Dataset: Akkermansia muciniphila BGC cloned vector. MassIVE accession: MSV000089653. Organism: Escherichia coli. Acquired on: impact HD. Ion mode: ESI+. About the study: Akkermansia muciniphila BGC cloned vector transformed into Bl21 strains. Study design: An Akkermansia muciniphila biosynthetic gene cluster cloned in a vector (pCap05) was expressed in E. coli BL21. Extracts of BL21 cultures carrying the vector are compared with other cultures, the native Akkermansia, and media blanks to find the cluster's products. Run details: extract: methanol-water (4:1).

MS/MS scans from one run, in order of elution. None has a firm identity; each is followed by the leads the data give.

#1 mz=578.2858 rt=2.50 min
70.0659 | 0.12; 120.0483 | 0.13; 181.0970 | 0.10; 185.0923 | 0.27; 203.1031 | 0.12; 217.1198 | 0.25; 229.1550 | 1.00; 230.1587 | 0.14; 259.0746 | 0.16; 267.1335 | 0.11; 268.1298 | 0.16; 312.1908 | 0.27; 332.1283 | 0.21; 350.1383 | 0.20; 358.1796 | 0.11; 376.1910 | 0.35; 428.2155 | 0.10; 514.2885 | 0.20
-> Ion C24H44N5O9S+, likely [M+H]+ of C24H43N5O9S; structure open.
Fragment ions: m/z 70.0659 C4H8N+; m/z 120.0483 C4H10NOS+; m/z 181.0970 C9H13N2O2+; m/z 185.0923 C8H13N2O3+; m/z 203.1031 C8H15N2O4+; m/z 217.1198 C9H17N2O4+; m/z 229.1550 C11H21N2O3+; m/z 267.1335 C11H17N5O3+•; m/z 268.1298 C12H18N3O4+; m/z 332.1283 C13H22N3O5S+; m/z 350.1383 C13H24N3O6S+; m/z 358.1796 C16H28N3O4S+; m/z 376.1910 C16H30N3O5S+; m/z 428.2155 C18H30N5O7+; m/z 514.2885 C23H40N5O8+ loss of CH4OS

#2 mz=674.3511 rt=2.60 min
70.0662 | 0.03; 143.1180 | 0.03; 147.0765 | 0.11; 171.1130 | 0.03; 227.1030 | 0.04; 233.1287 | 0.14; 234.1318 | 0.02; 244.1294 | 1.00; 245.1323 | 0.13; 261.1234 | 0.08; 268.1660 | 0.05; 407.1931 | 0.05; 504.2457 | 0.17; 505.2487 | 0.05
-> Tentatively CC(N)C(=O)NC(C(=O)N1CCCC1C(=O)NC(Cc1ccc(O)cc1)C(=O)N1CCCC1C(=O)NC(CCC(N)=O)C(=O)O)C(C)C or a related isomer (C32H47N7O9, [M+H]+).
Fragment ions: m/z 147.0765 C5H11N2O3+; m/z 233.1287 C13H17N2O2+; m/z 244.1294 C10H18N3O4+; m/z 261.1234 C14H17N2O3+; m/z 268.1660 C13H22N3O3+; m/z 407.1931 C19H27N4O6+; m/z 504.2457 C24H34N5O7+
Ranked candidates for C32H47N7O9 [M+H]+: 0.51 CC(N)C(=O)NC(C(=O)N1CCCC1C(=O)NC(Cc1ccc(O)cc1)C(=O)N1CCCC1C(=O)NC(CCC(N)=O)C(=O)O)C(C)C; 0.49 other

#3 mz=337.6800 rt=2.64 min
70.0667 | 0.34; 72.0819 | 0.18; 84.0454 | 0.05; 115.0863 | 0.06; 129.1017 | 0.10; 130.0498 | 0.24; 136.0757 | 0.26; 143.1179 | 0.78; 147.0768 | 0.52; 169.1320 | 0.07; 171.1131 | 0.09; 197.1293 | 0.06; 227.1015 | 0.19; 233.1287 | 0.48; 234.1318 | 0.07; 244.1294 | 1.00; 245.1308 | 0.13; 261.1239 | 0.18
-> By mass alone: 136.0757 C8H10NO+, 130.0498 C5H8NO3+. Formula: undetermined. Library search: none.

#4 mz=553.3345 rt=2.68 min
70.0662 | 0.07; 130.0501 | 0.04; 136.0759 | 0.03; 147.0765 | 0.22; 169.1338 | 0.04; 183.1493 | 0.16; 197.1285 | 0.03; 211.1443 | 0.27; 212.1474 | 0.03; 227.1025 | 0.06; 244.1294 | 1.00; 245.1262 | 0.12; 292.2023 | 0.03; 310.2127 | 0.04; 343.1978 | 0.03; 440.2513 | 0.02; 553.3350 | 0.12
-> Tentatively CC(C)CC(N)C(=O)N1CCCC1C(=O)NC(C(=O)N1CCCC1C(=O)NC(CCC(N)=O)C(=O)O)C(C)C or a related isomer (C26H44N6O7, [M+H]+).
Fragment ions: m/z 70.0662 C4H8N+; m/z 147.0765 C5H11N2O3+; m/z 183.1493 C10H19N2O+; m/z 211.1443 C11H19N2O2+; m/z 227.1025 C10H15N2O4+; m/z 244.1294 C10H18N3O4+; m/z 310.2127 C16H28N3O3+; m/z 553.3350 precursor
Ranked candidates for C26H44N6O7 [M+H]+: 0.53 CC(C)CC(N)C(=O)N1CCCC1C(=O)NC(C(=O)N1CCCC1C(=O)NC(CCC(N)=O)C(=O)O)C(C)C; 0.07 CCC(C)C(N)C(=O)N1CCCC1C(=O)NC(C(=O)N1CCCC1C(=O)NC(CCC(N)=O)C(=O)O)C(C)C (in silico); 0.40 other

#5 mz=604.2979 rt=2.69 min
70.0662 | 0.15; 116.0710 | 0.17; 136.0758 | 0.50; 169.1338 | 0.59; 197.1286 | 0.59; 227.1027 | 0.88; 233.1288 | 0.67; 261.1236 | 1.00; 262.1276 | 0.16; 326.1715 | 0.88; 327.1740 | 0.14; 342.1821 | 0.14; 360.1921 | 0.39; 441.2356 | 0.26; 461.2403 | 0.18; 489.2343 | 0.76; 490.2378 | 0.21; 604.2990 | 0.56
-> Likely beta-casochemotide-1, CC(C)C(NC(=O)C1CCCN1C(=O)C(N)Cc1ccc(O)cc1)C(=O)NC(CCC(=O)O)C(=O)N1CCCC1C(=O)O or a close isomer (C29H41N5O9, [M+H]+). Likely class: Polypeptides.
Fragment ions: m/z 70.0662 C4H8N+; m/z 116.0710 C5H10NO2+; m/z 136.0758 C8H10NO+; m/z 169.1338 C9H17N2O+; m/z 197.1286 C10H17N2O2+; m/z 227.1027 C10H15N2O4+; m/z 233.1288 C13H17N2O2+; m/z 261.1236 C14H17N2O3+; m/z 326.1715 C15H24N3O5+; m/z 342.1821 C19H24N3O3+; m/z 360.1921 C19H26N3O4+; m/z 441.2356 C20H33N4O7+; m/z 461.2403 C23H33N4O6+; m/z 604.2990 precursor
Ranked candidates for C29H41N5O9 [M+H]+: 0.74 beta-casochemotide-1, CC(C)C(NC(=O)C1CCCN1C(=O)C(N)Cc1ccc(O)cc1)C(=O)NC(CCC(=O)O)C(=O)N1CCCC1C(=O)O; 0.26 other

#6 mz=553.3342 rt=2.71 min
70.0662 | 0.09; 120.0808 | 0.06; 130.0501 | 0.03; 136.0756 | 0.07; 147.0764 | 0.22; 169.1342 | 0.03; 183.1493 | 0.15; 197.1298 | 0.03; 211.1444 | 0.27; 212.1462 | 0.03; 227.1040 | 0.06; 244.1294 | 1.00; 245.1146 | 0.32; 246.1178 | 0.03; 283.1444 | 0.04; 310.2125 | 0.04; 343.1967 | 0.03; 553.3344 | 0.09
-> Tentatively CC(C)CC(N)C(=O)N1CCCC1C(=O)NC(C(=O)N1CCCC1C(=O)NC(CCC(N)=O)C(=O)O)C(C)C or a related isomer (C26H44N6O7, [M+H]+).
Fragment ions: m/z 70.0662 C4H8N+; m/z 120.0808 C8H10N+; m/z 136.0756 C8H10NO+; m/z 147.0764 C5H11N2O3+; m/z 183.1493 C10H19N2O+; m/z 211.1444 C11H19N2O2+; m/z 244.1294 C10H18N3O4+; m/z 553.3344 precursor
Ranked candidates for C26H44N6O7 [M+H]+: 0.58 CC(C)CC(N)C(=O)N1CCCC1C(=O)NC(C(=O)N1CCCC1C(=O)NC(CCC(N)=O)C(=O)O)C(C)C; 0.05 CCC(C)C(N)C(=O)N1CCCC1C(=O)NC(C(=O)N1CCCC1C(=O)NC(CCC(N)=O)C(=O)O)C(C)C (in silico); 0.37 other

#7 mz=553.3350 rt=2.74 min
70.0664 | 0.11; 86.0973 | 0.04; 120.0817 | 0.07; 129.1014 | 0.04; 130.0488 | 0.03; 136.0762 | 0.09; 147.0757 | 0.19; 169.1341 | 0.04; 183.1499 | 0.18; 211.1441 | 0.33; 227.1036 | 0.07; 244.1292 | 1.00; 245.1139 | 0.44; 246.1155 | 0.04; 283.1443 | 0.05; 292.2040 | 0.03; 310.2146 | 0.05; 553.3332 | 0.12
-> Tentatively CC(C)CC(N)C(=O)N1CCCC1C(=O)NC(C(=O)N1CCCC1C(=O)NC(CCC(N)=O)C(=O)O)C(C)C or a related isomer (C26H44N6O7, [M+H]+).
Fragment ions: m/z 120.0817 C8H10N+; m/z 136.0762 C8H10NO+; m/z 183.1499 C10H19N2O+; m/z 211.1441 C11H19N2O2+; m/z 227.1036 C10H15N2O4+; m/z 244.1292 C10H18N3O4+; m/z 245.1139 C10H17N2O5+; m/z 283.1443 C17H19N2O2+; m/z 553.3332 precursor
Ranked candidates for C26H44N6O7 [M+H]+: 0.57 CC(C)CC(N)C(=O)N1CCCC1C(=O)NC(C(=O)N1CCCC1C(=O)NC(CCC(N)=O)C(=O)O)C(C)C; 0.05 CCC(C)C(N)C(=O)N1CCCC1C(=O)NC(C(=O)N1CCCC1C(=O)NC(CCC(N)=O)C(=O)O)C(C)C (in silico); 0.38 other

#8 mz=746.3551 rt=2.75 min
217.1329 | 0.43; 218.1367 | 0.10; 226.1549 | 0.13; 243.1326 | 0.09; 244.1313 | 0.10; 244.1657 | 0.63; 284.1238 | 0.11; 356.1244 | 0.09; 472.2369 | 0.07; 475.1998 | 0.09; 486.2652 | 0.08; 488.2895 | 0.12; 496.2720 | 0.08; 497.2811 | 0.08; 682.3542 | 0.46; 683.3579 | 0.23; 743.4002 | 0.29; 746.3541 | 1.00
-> Ion C35H52N7O9S+, likely [M+H]+ of C35H51N7O9S; structure open. Likely class: Polypeptides. This scan alone may not settle the call.
Fragment ions: m/z 217.1329 C11H15N5+•; m/z 226.1549 C11H20N3O2+; m/z 243.1326 C9H17N5O3+•; m/z 244.1313 C11H14N7+; m/z 244.1657 C11H22N3O3+; m/z 746.3541 precursor
Ranked candidates for C35H51N7O9S [M+H]+: 0.16 CS(=O)CCC(NC(=O)C1CCC(=O)N1)C(=O)N1CCCC1C(=O)NC(Cc1ccccc1)C(=O)N1CCCC1C(=O)NC(CCCCN)C(=O)O (in silico); 0.84 other
